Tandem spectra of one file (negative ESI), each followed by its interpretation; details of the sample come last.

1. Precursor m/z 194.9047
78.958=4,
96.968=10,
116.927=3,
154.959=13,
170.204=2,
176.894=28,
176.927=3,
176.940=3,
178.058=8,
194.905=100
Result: Reads as inorganic or metal-containing ion. Estimated probability 0.80. Retention time: 13.8 min. Energy setting: 35.

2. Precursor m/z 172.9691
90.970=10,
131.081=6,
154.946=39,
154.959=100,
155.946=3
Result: Reads as inorganic or metal-containing ion. Estimated probability 0.80. The spectrum may be mixed. Retention time: 14.6 min. Energy setting: 35.

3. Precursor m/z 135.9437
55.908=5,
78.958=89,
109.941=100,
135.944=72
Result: Reads as inorganic or metal-containing ion. A better scan would help confirm this. Estimated probability 0.78. Retention time: 12.9 min. Energy setting: 35.

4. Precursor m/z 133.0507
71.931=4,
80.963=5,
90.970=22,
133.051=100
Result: Ion formula probably C5H9O4-. Retention time: 15.1 min. Energy setting: 35.

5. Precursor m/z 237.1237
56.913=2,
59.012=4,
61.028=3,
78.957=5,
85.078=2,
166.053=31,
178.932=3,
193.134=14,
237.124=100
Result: Mass differences fit CO2 to 193.134. Ion formula probably C12H17N2O3-. A better scan would help confirm this. Retention time: 14.5 min. Energy setting: 35.

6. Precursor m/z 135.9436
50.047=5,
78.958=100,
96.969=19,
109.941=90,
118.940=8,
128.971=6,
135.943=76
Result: Reads as inorganic or metal-containing ion. Estimated probability 0.80. Retention time: 14.5 min. Energy setting: 35.

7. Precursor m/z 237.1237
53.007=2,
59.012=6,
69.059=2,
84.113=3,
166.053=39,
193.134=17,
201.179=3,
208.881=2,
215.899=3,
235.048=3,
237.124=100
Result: Mass differences fit CO2 to 193.134. Ion formula probably C12H17N2O3-. A better scan would help confirm this. Retention time: 13.4 min. Energy setting: 35.

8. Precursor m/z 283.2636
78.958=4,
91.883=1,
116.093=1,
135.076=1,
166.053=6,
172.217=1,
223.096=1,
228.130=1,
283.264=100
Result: Ion formula probably C18H35O2-. Retention time: 14.7 min. Energy setting: 35.

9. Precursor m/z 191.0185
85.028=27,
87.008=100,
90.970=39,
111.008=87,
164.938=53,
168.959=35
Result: Composition C6H7O7-; not identified further. A better scan would help confirm this. Retention time: 13.7 min. Energy setting: 35.

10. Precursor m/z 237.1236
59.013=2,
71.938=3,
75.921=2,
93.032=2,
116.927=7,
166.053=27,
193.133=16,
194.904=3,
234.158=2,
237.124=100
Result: Ion formula probably C12H17N2O3-. A better scan would help confirm this. Retention time: 13.0 min. Energy setting: 35.

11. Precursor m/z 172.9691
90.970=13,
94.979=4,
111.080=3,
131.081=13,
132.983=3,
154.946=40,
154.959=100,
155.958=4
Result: Reads as inorganic or metal-containing ion. Estimated probability 0.80. The spectrum may be mixed. Retention time: 14.2 min. Energy setting: 35.

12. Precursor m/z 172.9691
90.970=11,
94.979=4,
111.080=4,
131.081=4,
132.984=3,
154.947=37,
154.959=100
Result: Reads as inorganic or metal-containing ion. Estimated probability 0.80. Retention time: 15.0 min. Energy setting: 35.

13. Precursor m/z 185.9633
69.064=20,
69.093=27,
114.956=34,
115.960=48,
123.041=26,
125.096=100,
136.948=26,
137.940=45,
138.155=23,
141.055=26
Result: Reads as inorganic or metal-containing ion. Estimated probability 0.80. Retention time: 14.7 min. Energy setting: 35.

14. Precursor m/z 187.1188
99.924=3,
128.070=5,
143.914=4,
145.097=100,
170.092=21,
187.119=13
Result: Mass differences fit NH3 to 170.092. Tentatively Homoarginine, N=C(N)NCCCCC(N)C(=O)O (C7H16N4O2, [M-H]-). Retention time: 13.6 min. Energy setting: 35.

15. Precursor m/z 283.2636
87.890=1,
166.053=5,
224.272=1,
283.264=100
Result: Composition C18H35O2-; not identified further. Retention time: 13.3 min. Energy setting: 35.

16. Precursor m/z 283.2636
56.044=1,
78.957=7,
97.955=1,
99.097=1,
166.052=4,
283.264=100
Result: Composition C18H35O2-; not identified further. Retention time: 14.3 min. Energy setting: 35.

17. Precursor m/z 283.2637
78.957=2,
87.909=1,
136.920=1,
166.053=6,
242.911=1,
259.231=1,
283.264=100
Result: Ion formula probably C18H35O2-. Retention time: 15.1 min. Energy setting: 35.

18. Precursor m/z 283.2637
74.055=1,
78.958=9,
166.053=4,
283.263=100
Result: Composition C18H35O2-; not identified further. Retention time: 13.8 min. Energy setting: 35.

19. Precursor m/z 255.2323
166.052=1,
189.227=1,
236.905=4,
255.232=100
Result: Ion formula probably C16H31O2-. Retention time: 13.3 min. Energy setting: 35.

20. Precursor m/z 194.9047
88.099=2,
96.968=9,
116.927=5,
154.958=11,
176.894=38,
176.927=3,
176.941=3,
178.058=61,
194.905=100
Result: Reads as inorganic or metal-containing ion. Estimated probability 0.80. The spectrum may be mixed. Retention time: 13.4 min. Energy setting: 35.

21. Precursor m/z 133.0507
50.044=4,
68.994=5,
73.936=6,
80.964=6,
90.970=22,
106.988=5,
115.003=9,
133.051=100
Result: Ion formula probably C5H9O4-. A better scan would help confirm this. Retention time: 14.7 min. Energy setting: 35.

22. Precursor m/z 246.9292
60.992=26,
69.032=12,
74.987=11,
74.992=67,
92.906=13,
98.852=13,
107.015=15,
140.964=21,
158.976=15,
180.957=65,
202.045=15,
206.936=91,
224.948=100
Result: Reads as inorganic or metal-containing ion. Estimated probability 0.80. Retention time: 15.0 min. Energy setting: 35.

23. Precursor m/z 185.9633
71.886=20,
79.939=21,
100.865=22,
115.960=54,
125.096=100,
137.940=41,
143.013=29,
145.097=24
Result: Reads as inorganic or metal-containing ion. A better scan would help confirm this. Estimated probability 0.78. Retention time: 13.0 min. Energy setting: 35.

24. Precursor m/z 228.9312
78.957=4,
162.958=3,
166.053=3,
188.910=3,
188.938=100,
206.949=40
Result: Reads as inorganic or metal-containing ion. Estimated probability 0.80. Retention time: 14.9 min. Energy setting: 35.

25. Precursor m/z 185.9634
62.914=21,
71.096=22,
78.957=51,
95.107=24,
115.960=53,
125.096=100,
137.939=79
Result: Reads as inorganic or metal-containing ion. Estimated probability 0.80. Retention time: 14.2 min. Energy setting: 35.

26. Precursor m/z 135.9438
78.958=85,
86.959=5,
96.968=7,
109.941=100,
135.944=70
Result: Reads as inorganic or metal-containing ion. Estimated probability 0.80. Retention time: 14.0 min. Energy setting: 35.

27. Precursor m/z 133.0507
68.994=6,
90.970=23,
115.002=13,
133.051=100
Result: Ion formula probably C5H9O4-. A better scan would help confirm this. Retention time: 14.3 min. Energy setting: 35.

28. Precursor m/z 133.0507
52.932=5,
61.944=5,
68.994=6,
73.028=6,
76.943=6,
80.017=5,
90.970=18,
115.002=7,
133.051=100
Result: Ion formula probably C5H9O4-. A better scan would help confirm this. Retention time: 13.9 min. Energy setting: 35.

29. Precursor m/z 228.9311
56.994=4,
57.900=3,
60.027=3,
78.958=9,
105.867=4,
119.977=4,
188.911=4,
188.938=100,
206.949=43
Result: Reads as inorganic or metal-containing ion. Estimated probability 0.80. Retention time: 14.2 min. Energy setting: 35.

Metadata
Organism or sample type: Mus musculus
Acquired on: Thermo Q Exactive Orbitrap
Material: fetal heart
Health: diabetic pregnancy (hyperglycemic)
Treatment: 13C-glucose infusion of dam for 3 hours
Time: embryonic day 12
Genotype: Akita diabetic dam
This injection: chromatography: HILIC; SeQuant ZIC-HILIC (150 x 2.1mm,5um)
Project: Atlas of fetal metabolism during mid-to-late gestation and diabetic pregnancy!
